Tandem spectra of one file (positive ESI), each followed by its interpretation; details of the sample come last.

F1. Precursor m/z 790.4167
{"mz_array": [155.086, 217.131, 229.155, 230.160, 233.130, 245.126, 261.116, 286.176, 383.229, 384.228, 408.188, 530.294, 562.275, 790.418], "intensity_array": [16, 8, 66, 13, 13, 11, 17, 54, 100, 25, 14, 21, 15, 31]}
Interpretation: Fragment formulas: 229.155 C11H21N2O3+, 155.086 C12H11+. [M+H]+ of C41H55N7O9; a weak lead is CCC(C)C(NC(=O)C1CCCN1C(=O)CNC(=O)C1CCCN1C(=O)C(Cc1ccccc1)NC(=O)C1CCCN1C(=O)C(N)Cc1ccc(O)cc1)C(=O)O or something close to it. Retention time: 3.0 min.
Possible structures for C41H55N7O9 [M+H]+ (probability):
  0.66 CCC(C)C(NC(=O)C1CCCN1C(=O)CNC(=O)C1CCCN1C(=O)C(Cc1ccccc1)NC(=O)C1CCCN1C(=O)C(N)Cc1ccc(O)cc1)C(=O)O
  0.34 not listed

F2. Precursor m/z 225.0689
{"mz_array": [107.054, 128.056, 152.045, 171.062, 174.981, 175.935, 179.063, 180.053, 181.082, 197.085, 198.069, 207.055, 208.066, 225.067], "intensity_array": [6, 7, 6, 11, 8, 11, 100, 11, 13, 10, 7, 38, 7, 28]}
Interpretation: Composition C13H9N2O2+; not identified further. A better scan would help confirm this. Retention time: 3.0 min.

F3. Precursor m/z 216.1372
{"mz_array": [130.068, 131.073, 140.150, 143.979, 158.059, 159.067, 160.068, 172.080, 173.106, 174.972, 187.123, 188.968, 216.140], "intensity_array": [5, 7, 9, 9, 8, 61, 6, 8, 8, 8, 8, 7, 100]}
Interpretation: [M+H]+ of C14H17NO; a weak lead is 4-pentyl-1H-quinolin-2-one, CCCCCc1cc(=O)[nH]c2ccccc12 or something close to it. A better scan would help confirm this. Retention time: 3.3 min.

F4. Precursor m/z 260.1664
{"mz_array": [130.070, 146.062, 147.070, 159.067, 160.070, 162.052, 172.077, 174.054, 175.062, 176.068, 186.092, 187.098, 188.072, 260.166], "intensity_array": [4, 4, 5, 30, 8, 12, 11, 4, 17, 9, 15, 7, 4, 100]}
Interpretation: Likely calcium adduct ion: CaC15H26N+. Retention time: 3.4 min.

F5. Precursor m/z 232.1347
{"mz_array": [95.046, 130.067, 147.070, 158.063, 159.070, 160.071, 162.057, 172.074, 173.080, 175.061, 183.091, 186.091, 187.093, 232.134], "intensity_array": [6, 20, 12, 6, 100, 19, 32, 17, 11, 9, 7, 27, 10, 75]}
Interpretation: Fragments: 186.091 C12H12NO+, 172.074 C11H10NO+, 162.057 C9H8NO2+. Ion formula probably C14H18NO2+. Retention time: 3.4 min.

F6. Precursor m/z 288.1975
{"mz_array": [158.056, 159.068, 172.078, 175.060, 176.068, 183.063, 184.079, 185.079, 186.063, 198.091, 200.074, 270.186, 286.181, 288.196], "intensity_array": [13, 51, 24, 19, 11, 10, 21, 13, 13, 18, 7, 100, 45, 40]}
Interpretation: Ion formula probably C18H26NO2+. A better scan would help confirm this. Retention time: 3.8 min.

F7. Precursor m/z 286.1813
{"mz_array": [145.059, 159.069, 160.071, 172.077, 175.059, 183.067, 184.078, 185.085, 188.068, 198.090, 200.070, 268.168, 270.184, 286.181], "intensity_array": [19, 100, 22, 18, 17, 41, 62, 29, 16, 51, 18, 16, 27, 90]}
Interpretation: Main product ions: 198.090 C13H12NO+, 184.078 C12H10NO+. Likely formula C18H23NO2 ([M+H]+, ion C18H24NO2+). Retention time: 3.9 min.
Possible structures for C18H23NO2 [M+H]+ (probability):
  0.38 CCCCCC=CCc1c(C)c(O)c2ccccc2[n+]1[O-]
  0.03 1-hydroxy-2-(non-1-en-1-yl)quinolin-4-one, CCCCCCCC=Cc1cc(=O)c2ccccc2n1O
  0.59 not listed

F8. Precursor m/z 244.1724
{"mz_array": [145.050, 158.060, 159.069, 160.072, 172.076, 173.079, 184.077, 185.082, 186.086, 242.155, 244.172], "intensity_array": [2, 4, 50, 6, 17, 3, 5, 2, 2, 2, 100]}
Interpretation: Likely HHQ, CCCCCCCc1cc(=O)c2ccccc2[nH]1 (C16H21NO, [M+H]+). Likely class: Quinolines and derivatives. A better scan would help confirm this. Retention time: 3.9 min.
Possible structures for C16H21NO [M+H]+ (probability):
  0.83 HHQ, CCCCCCCc1cc(=O)c2ccccc2[nH]1
  0.17 not listed

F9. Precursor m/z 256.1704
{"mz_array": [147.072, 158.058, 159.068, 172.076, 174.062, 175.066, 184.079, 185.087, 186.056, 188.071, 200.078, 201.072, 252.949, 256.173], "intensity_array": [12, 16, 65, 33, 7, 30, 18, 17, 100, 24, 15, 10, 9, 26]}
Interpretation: Likely calcium adduct ion: CaC13H28O2+. Retention time: 4.3 min.

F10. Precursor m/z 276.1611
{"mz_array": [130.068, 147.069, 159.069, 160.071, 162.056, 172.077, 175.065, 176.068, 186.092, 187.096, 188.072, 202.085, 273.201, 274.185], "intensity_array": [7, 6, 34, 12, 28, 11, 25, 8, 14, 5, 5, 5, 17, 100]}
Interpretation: Ion formula probably C16H22NO3+. A better scan would help confirm this. Retention time: 4.3 min.

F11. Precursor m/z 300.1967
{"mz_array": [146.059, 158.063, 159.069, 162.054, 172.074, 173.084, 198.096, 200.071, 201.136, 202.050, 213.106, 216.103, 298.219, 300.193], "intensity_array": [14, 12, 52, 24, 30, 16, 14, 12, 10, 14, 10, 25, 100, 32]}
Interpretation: Fragment formulas: 216.103 C13H14NO2+, 200.071 C12H10NO2+, 172.074 C11H10NO+, 162.054 C9H8NO2+, 146.059 C9H8NO+. Ion formula probably C19H26NO2+. Retention time: 4.4 min.
Possible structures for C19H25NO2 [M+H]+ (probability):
  0.10 1-hydroxy-3-methyl-2-[(E)-non-2-enyl]quinolin-4-one, CCCCCCC=CCc1c(C)c(=O)c2ccccc2n1O
  0.06 CCCCCC(O)C1CCc2cc(=O)c3ccccc3n2C1
  0.84 not listed

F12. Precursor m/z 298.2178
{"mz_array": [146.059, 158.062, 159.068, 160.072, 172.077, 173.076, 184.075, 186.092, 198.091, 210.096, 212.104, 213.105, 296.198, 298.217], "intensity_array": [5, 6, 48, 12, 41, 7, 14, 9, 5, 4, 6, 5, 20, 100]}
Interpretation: Peaks explained: 198.091 C13H12NO+, 186.092 C12H12NO+, 184.075 C12H10NO+, 172.077 C11H10NO+, 158.062 C10H8NO+, 146.059 C9H8NO+. Likely formula C20H27NO ([M+H]+, ion C20H28NO+). Likely class: Quinolines and derivatives. Retention time: 4.5 min.
Possible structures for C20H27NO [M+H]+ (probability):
  0.30 2-undec-3-enyl-1H-quinolin-4-one, CCCCCCCC=CCCc1cc(=O)c2ccccc2[nH]1
  0.07 3-ethyl-2-non-1-enyl-1H-quinolin-4-one, CCCCCCCC=Cc1[nH]c2ccccc2c(=O)c1CC
  0.04 4-heptyl-2,3,4,10-tetrahydro-1H-acridin-9-one, CCCCCCCC1CCCc2c1[nH]c1ccccc1c2=O
  0.59 not listed

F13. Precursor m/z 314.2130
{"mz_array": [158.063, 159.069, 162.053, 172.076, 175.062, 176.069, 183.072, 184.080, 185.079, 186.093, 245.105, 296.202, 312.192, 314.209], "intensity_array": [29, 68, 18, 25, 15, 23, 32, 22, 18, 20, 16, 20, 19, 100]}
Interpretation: Likely formula C20H27NO2 ([M+H]+, ion C20H28NO2+). Retention time: 4.5 min.

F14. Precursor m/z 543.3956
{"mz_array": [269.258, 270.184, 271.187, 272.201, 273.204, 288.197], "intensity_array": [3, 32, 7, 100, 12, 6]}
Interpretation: Main product ions: 288.197 C18H26NO2+, 272.201 C18H26NO+, 270.184 C18H24NO+. Ion formula probably C36H51N2O2+. Retention time: 4.6 min.

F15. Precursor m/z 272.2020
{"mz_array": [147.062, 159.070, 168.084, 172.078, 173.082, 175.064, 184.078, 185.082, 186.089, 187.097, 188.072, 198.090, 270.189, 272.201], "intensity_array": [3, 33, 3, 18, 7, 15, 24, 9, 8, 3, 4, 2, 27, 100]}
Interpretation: Ion formula probably C18H26NO+. A better scan would help confirm this. Much of the strong signal is not assigned to this ion. Retention time: 4.7 min.

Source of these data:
Organism or sample type: Pseudomonas aeruginosa
MS platform: microTOF LC
Extract: ethyl acetate/methanol
Strain: PA14
Genotype: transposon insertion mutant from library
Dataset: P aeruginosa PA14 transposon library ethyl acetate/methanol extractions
